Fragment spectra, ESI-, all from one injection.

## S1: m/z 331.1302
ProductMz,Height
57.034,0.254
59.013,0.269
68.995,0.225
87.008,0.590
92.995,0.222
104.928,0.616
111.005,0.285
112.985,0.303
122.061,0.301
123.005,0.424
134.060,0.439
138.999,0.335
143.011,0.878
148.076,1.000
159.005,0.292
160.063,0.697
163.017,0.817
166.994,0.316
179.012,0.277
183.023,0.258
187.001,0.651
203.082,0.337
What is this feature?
Best ion formula, uncertain: C17H19N2O5-. This scan alone may not settle the call. The spectrum may be mixed. RT 457 s. CE 35.

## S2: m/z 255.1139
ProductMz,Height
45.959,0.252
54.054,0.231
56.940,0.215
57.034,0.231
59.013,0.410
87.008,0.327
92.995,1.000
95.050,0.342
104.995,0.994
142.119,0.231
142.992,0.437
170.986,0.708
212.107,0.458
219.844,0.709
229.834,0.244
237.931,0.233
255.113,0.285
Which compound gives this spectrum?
Best ion formula, uncertain: C15H15N2O2-. Some main peaks are unassigned, so the spectrum may be mixed. The spectrum may be mixed. RT 431 s. CE 35.

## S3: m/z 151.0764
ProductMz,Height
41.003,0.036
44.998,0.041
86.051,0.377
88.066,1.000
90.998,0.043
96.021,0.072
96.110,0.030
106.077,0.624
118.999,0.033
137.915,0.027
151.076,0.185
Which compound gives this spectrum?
Best ion formula, uncertain: C9H11O2-. Some main peaks are unassigned, so the spectrum may be mixed. The spectrum may be mixed. RT 450 s. CE 35.

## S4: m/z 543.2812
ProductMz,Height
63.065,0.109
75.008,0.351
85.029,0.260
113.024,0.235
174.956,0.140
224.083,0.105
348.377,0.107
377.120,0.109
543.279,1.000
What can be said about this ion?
Ion C27H43O11-, likely [M-H]- of C27H44O11; structure open. RT 435 s. CE 35.
Peak formulas, by exact mass: 75.008: C2H3O3-; 85.029: C4H5O2-; 113.024: C5H5O3-; 224.083: C15H12O2-•; 543.279: C27H43O11- precursor

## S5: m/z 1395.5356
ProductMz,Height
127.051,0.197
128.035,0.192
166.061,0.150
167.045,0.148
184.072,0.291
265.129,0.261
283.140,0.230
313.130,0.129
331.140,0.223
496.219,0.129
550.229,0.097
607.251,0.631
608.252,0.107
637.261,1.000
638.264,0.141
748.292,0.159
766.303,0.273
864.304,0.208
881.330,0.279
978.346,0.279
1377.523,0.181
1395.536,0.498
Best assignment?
No confident formula. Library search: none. RT 430 s. CE 35.

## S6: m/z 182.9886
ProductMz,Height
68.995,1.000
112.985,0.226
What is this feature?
Composition C3HF6O2-; not identified further. Class: Organooxygen compounds. This scan alone may not settle the call. RT 440 s. CE 35.
Peak formulas, by exact mass: 68.995: CF3-; 112.985: C2F3O2- (loss of CHF3)

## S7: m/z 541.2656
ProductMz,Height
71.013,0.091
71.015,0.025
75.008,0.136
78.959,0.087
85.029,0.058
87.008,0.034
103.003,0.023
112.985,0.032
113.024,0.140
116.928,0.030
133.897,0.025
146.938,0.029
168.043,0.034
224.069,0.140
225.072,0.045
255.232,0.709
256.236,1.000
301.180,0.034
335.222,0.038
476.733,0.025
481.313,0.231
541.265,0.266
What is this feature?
Best ion formula, uncertain: C27H41O11-. RT 462 s. CE 35.

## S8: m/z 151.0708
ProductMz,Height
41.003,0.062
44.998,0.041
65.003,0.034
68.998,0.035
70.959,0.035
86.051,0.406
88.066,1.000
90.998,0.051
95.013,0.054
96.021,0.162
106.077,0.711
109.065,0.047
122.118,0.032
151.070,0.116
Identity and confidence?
No confident formula. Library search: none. RT 449 s. CE 35.

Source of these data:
Organism: Homo sapiens
Instrument: Thermo Orbitrap Fusion Lumos Tribrid
Material: bone marrow serum
Treatment: CD19 CAR T cell therapy
Method: reversed-phase negative
Clinical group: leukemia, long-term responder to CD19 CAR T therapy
Time: day 28 after CAR T infusion
Run details: outcome: Long-term responders
Data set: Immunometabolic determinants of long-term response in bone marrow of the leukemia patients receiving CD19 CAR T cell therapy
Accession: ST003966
